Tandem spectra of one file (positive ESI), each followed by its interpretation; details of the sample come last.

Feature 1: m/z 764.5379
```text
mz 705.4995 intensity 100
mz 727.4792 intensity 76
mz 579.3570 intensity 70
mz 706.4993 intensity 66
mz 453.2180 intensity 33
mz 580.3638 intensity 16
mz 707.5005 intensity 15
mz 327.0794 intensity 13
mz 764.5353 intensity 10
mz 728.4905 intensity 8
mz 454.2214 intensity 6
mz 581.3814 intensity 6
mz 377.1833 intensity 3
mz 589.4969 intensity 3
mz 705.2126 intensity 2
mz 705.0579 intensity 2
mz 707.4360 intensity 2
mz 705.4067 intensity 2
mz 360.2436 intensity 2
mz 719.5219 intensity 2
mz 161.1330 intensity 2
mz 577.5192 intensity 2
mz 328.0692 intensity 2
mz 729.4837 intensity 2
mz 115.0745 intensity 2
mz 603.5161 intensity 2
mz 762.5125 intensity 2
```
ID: Tentative composition C40H79NO10P+. This scan alone may not settle the call. Confidence 0.62. Retention time: 730 s.
Annotated peaks: m/z 764.5353 C40H79NO10P+ precursor; m/z 706.4993 C37H73NO9P+; m/z 581.3814 C29H58O9P+; m/z 580.3638 C28H55NO9P+

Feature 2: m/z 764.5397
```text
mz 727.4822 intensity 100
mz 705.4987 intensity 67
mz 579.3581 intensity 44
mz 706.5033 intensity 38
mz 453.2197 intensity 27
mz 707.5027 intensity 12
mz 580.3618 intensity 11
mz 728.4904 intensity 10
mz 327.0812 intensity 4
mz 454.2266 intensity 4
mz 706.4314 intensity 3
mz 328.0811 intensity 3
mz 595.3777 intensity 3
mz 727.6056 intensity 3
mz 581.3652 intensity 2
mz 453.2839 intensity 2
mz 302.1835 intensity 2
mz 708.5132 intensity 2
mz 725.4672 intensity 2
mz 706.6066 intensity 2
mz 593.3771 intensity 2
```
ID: Tentative composition C40H79NO10P+. This scan alone may not settle the call. Retention time: 727 s.

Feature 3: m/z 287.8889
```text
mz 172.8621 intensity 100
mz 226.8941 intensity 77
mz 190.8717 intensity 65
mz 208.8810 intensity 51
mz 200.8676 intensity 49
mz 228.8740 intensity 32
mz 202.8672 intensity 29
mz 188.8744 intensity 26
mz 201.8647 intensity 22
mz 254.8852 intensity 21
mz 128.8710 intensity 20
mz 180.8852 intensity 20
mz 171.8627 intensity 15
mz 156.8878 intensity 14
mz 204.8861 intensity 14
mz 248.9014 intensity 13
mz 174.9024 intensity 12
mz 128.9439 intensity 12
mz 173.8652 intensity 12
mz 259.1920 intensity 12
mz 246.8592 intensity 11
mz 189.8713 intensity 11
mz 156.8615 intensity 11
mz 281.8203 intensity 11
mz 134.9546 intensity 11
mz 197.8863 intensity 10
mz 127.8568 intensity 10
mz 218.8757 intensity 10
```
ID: Tentative composition C4H5Cl2KNO5S+. This scan alone may not settle the call. Much of the strong signal is not assigned to this ion. Retention time: 755 s.

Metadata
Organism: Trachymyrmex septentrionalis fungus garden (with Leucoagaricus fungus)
MS platform: maXis
Latitude and longitude as deposited: 34.92 N, 79.35 W
Extract: dichloromethane-methanol 2:1
Method: UPLC C18 reversed phase, maXis Q-TOF, ESI positive
Setting: North Carolina (colony collection site)
Material: fungus garden
Health: healthy
Study: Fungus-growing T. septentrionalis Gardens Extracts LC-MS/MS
